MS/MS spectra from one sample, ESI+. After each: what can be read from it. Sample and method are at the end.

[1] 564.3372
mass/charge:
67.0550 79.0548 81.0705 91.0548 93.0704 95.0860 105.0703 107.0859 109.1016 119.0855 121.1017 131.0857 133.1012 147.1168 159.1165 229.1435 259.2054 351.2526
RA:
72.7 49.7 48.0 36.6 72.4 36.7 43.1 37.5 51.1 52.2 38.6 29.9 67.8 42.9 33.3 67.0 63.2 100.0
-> Likely formula C27H46O11 ([M+NH4]+, ion C27H50NO11+). tR 3.6 min.
Peak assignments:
351.2526 = C21H35O4+
259.2054 = C18H27O+
229.1435 = C12H21O4+
159.1165 = C12H15+
147.1168 = C11H15+
133.1012 = C10H13+
131.0857 = C10H11+
121.1017 = C9H13+
119.0855 = C9H11+
109.1016 = C8H13+
107.0859 = C8H11+
105.0703 = C8H9+
95.0860 = C7H11+
93.0704 = C7H9+
91.0548 = C7H7+
81.0705 = C6H9+
79.0548 = C6H7+
67.0550 = C5H7+

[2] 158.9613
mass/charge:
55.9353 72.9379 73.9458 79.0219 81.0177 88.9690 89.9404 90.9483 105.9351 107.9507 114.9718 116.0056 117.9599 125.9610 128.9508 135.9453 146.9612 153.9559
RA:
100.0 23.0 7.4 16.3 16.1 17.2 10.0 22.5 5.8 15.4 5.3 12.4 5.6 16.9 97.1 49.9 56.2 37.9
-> Likely inorganic or metal-containing ion. tR 3.6 min.

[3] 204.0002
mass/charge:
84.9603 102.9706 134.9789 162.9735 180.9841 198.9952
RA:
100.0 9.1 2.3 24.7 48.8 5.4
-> Likely inorganic or metal-containing ion. tR 3.6 min.

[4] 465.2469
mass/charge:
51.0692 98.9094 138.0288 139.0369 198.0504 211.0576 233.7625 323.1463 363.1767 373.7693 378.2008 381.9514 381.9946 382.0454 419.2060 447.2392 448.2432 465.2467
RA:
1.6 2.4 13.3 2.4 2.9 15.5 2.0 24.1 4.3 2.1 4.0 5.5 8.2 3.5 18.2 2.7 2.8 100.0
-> Tentative composition C25H37O8+. A better scan would help confirm this. tR 3.6 min.

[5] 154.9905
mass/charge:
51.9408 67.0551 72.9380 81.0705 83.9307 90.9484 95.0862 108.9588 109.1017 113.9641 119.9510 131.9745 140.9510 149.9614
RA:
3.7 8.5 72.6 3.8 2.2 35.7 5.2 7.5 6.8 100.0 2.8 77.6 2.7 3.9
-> Likely inorganic or metal-containing ion. tR 3.6 min.

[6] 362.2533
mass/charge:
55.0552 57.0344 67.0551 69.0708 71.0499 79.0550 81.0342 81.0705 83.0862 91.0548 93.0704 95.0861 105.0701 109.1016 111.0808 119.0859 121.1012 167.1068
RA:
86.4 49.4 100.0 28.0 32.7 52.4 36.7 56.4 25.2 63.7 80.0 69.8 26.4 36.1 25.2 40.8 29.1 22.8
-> Likely formula C18H32O6 ([M+NH4]+, ion C18H36NO6+). tR 3.7 min.
Peak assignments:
167.1068 = C10H15O2+
121.1012 = C9H13+
119.0859 = C9H11+
111.0808 = C7H11O+
109.1016 = C8H13+
105.0701 = C8H9+
95.0861 = C7H11+
93.0704 = C7H9+
91.0548 = C7H7+
83.0862 = C6H11+
81.0705 = C6H9+
81.0342 = C5H5O+
79.0550 = C6H7+
71.0499 = C4H7O+
69.0708 = C5H9+
67.0551 = C5H7+
57.0344 = C3H5O+
55.0552 = C4H7+

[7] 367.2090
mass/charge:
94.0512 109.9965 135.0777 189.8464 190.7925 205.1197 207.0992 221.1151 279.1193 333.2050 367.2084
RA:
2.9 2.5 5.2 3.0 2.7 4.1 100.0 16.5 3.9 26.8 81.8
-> Tentative composition C18H32NaO6+. tR 3.7 min.
Structure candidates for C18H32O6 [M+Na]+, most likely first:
CCCCCC(OO)C1CC(C=CCCCCCCC(=O)O)OO1 (in silico) (0.14)
none of these (0.86)
Peak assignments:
367.2084 = C18H32NaO6+ (precursor)
221.1151 = C11H18NaO3+
207.0992 = C10H16NaO3+
205.1197 = C11H18NaO2+
135.0777 = C7H12NaO+

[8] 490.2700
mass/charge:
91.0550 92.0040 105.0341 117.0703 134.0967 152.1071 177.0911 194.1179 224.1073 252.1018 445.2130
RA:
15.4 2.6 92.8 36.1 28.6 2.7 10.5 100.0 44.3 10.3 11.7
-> Tentative composition C29H36N3O4+. tR 3.8 min.
Peak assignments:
445.2130 = C27H29N2O4+
252.1018 = C16H14NO2+
224.1073 = C15H14NO+
194.1179 = C11H16NO2+
177.0911 = C11H13O2+
134.0967 = C9H12N+
117.0703 = C9H9+
105.0341 = C7H5O+
91.0550 = C7H7+

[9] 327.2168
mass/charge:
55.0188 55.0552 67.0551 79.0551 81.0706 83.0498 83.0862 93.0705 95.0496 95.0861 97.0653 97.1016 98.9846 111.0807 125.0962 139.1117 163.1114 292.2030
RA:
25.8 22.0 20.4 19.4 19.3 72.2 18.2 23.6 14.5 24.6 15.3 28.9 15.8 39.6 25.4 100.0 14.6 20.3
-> Tentative composition C18H31O5+. tR 3.8 min.
Peak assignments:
163.1114 = C11H15O+
139.1117 = C9H15O+
125.0962 = C8H13O+
111.0807 = C7H11O+
97.1016 = C7H13+
97.0653 = C6H9O+
95.0861 = C7H11+
95.0496 = C6H7O+
93.0705 = C7H9+
83.0862 = C6H11+
83.0498 = C5H7O+
81.0706 = C6H9+
79.0551 = C6H7+
67.0551 = C5H7+
55.0552 = C4H7+
55.0188 = C3H3O+

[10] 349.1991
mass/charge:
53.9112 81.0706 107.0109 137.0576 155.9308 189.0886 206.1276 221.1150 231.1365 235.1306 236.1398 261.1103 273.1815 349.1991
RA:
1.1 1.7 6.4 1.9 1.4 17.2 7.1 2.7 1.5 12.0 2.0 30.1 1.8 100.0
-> Tentative composition C20H29O5+. A better scan would help confirm this. tR 3.8 min.

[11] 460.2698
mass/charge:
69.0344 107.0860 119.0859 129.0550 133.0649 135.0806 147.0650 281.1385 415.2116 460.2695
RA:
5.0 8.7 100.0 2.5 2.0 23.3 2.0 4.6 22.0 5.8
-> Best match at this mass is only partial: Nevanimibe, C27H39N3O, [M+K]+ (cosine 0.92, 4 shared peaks). Ranked ion formulas (unconfirmed): C26H38NO6+ 0.40. Neutral losses: C2H7N to 415.2116. By mass alone: 107.0860 C8H11+. tR 3.8 min.

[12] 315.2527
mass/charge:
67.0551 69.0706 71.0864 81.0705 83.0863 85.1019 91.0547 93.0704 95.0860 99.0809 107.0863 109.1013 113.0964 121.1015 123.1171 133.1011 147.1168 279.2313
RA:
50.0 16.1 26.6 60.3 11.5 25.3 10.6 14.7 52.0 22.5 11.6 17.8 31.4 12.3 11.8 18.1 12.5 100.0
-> Likely formula C18H34O4 ([M+H]+, ion C18H35O4+). Class: Fatty Acyls. tR 3.8 min.
Peak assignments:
279.2313 = C18H31O2+
147.1168 = C11H15+
133.1011 = C10H13+
123.1171 = C9H15+
121.1015 = C9H13+
113.0964 = C7H13O+
109.1013 = C8H13+
107.0863 = C8H11+
99.0809 = C6H11O+
95.0860 = C7H11+
93.0704 = C7H9+
91.0547 = C7H7+
85.1019 = C6H13+
83.0863 = C6H11+
81.0705 = C6H9+
71.0864 = C5H11+
69.0706 = C5H9+
67.0551 = C5H7+

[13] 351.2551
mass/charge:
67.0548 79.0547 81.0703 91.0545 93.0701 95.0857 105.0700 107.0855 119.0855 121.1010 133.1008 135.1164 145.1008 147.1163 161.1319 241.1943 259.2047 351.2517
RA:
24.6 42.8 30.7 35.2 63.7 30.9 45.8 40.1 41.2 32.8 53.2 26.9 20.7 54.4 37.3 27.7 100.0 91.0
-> Likely formula C21H34O4 ([M+H]+, ion C21H35O4+). tR 3.9 min.
Peak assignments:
351.2517 = C21H35O4+ (precursor)
259.2047 = C18H27O+
241.1943 = C18H25+
161.1319 = C12H17+
147.1163 = C11H15+
145.1008 = C11H13+
135.1164 = C10H15+
133.1008 = C10H13+
121.1010 = C9H13+
119.0855 = C9H11+
107.0855 = C8H11+
105.0700 = C8H9+
95.0857 = C7H11+
93.0701 = C7H9+
91.0545 = C7H7+
81.0703 = C6H9+
79.0547 = C6H7+
67.0548 = C5H7+

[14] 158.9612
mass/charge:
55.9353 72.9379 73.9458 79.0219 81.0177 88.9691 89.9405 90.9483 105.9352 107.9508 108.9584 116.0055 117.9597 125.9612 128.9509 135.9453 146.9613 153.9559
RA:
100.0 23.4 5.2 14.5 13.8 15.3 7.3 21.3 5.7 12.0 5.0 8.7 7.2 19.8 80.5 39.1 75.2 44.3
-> Likely inorganic or metal-containing ion. tR 4.0 min.

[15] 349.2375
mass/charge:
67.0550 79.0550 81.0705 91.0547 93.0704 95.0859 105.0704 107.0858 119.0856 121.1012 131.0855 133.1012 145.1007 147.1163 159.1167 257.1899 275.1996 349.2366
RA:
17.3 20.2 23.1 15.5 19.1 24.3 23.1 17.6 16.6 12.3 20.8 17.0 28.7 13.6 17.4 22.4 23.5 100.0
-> A weak lead: MG 18:4;O, C21H34O5, [M+H-H2O]+. tR 4.0 min.
Peak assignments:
349.2366 = C21H33O4+ (precursor)
275.1996 = C18H27O2+
257.1899 = C18H25O+
159.1167 = C12H15+
147.1163 = C11H15+
145.1007 = C11H13+
133.1012 = C10H13+
131.0855 = C10H11+
121.1012 = C9H13+
119.0856 = C9H11+
107.0858 = C8H11+
105.0704 = C8H9+
95.0859 = C7H11+
93.0704 = C7H9+
91.0547 = C7H7+
81.0705 = C6H9+
79.0550 = C6H7+
67.0550 = C5H7+

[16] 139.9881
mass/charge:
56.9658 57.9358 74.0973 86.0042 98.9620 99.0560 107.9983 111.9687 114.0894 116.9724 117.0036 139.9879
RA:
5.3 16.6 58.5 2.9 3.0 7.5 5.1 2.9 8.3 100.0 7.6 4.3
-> Likely inorganic or metal-containing ion. A better scan would help confirm this. tR 4.1 min.

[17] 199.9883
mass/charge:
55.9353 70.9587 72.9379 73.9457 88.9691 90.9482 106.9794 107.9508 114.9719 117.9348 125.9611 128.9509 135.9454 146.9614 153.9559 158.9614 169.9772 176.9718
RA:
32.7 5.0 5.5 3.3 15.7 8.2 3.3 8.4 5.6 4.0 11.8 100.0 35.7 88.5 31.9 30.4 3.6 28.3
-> Likely inorganic or metal-containing ion. tR 4.1 min.

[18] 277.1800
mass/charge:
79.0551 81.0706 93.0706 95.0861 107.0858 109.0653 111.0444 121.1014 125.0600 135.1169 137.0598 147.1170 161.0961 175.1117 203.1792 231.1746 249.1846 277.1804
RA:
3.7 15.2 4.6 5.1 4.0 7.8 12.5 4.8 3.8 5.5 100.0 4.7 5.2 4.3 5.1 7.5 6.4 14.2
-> Ion formula C17H25O3+; adduct and structure open. A better scan would help confirm this. tR 4.1 min.
Peak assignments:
277.1804 = C17H25O3+ (precursor)
249.1846 = C16H25O2+
231.1746 = C16H23O+
203.1792 = C15H23+
175.1117 = C12H15O+
161.0961 = C11H13O+
147.1170 = C11H15+
137.0598 = C8H9O2+
135.1169 = C10H15+
121.1014 = C9H13+
111.0444 = C6H7O2+
109.0653 = C7H9O+
107.0858 = C8H11+
95.0861 = C7H11+
93.0706 = C7H9+
81.0706 = C6H9+

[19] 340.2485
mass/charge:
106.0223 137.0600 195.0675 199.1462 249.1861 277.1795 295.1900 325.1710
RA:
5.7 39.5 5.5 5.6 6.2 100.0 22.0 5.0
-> Tentative composition C19H34NO4+. tR 4.1 min.
Peak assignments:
295.1900 = C17H27O4+
277.1795 = C17H25O3+
249.1861 = C16H25O2+
137.0600 = C8H9O2+

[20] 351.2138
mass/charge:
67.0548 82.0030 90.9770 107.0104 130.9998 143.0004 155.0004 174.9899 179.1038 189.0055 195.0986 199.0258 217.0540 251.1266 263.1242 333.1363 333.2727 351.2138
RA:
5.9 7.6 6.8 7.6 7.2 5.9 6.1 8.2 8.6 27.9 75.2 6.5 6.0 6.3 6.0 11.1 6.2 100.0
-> Tentative composition C18H32NaO5+. A better scan would help confirm this. tR 4.2 min.
Peak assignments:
351.2138 = C18H32NaO5+ (precursor)
263.1242 = C13H20NaO4+
251.1266 = C12H20NaO4+
195.0986 = C9H16NaO3+
179.1038 = C9H16NaO2+
107.0104 = C4H4NaO2+
67.0548 = C5H7+

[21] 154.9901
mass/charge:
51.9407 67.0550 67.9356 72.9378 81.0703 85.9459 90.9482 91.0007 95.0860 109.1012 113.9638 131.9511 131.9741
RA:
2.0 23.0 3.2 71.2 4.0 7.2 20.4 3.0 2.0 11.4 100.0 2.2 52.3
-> Likely inorganic or metal-containing ion. tR 4.2 min.

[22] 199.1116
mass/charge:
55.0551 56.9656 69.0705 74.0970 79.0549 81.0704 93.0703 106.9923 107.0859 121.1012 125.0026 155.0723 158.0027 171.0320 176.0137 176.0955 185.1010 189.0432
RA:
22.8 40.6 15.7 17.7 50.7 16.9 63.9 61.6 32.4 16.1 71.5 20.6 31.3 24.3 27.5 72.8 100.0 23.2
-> By mass alone: 81.0704 C6H9+, 79.0549 C6H7+, 74.0970 C4H12N+, 69.0705 C5H9+, 55.0551 C4H7+. tR 4.2 min.

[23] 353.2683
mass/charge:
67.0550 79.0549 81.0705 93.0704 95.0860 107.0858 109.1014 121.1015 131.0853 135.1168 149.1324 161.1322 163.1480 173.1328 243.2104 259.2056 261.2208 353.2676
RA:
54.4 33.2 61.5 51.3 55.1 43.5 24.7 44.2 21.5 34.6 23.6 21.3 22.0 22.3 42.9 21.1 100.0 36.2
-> A weak lead: MG 18:3, C21H36O4, [M+H]+. tR 4.2 min.
Peak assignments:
353.2676 = C21H37O4+ (precursor)
261.2208 = C18H29O+
259.2056 = C18H27O+
243.2104 = C18H27+
173.1328 = C13H17+
163.1480 = C12H19+
161.1322 = C12H17+
149.1324 = C11H17+
135.1168 = C10H15+
131.0853 = C10H11+
121.1015 = C9H13+
109.1014 = C8H13+
107.0858 = C8H11+
95.0860 = C7H11+
93.0704 = C7H9+
81.0705 = C6H9+
79.0549 = C6H7+
67.0550 = C5H7+

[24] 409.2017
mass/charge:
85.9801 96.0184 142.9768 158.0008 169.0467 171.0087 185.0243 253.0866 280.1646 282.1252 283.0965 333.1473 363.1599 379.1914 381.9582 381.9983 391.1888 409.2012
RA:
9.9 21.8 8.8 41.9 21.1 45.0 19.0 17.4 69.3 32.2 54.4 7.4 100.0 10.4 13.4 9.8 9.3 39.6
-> Likely formula C25H28O5 ([M+H]+, ion C25H29O5+). A better scan would help confirm this. tR 4.2 min.
Peak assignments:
409.2012 = C25H29O5+ (precursor)
391.1888 = C25H27O4+
379.1914 = C24H27O4+
363.1599 = C23H23O4+
333.1473 = C22H21O3+
283.0965 = C17H15O4+
253.0866 = C16H13O3+

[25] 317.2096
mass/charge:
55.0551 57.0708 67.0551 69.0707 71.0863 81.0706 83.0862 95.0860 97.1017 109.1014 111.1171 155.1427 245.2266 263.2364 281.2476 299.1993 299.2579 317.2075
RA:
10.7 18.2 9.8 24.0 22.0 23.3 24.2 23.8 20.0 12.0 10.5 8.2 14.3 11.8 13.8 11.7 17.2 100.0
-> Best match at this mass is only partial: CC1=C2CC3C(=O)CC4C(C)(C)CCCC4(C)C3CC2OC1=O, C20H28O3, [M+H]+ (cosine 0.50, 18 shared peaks). Ranked ion formulas (unconfirmed): C20H29O3+ 0.73; C18H30NaO3+ 0.14. If C20H29O3+: assigned ions: 299.1993 C20H27O2+, 245.2266 C18H29+, 155.1427 C10H19O+, 111.1171 C8H15+, 109.1014 C8H13+, 97.1017 C7H13+, 95.0860 C7H11+, 83.0862 C6H11+, 81.0706 C6H9+, 71.0863 C5H11+, 69.0707 C5H9+, 67.0551 C5H7+, 57.0708 C4H9+, 55.0551 C4H7+. Neutral losses: H2O to 299.1993. tR 4.3 min.

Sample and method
Species: Amorphophallus paeoniifolius
MS platform: Q Exactive
Study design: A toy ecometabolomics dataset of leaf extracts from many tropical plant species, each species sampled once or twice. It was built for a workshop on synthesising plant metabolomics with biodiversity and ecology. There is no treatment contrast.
This injection: method: Q Exactive, reverse phase C18, ESI positive; material: leaves; extract: ethyl acetate (100%)
Study: sdiv ecometabolomics toydataset
Keywords: ecometabolomics
Accession: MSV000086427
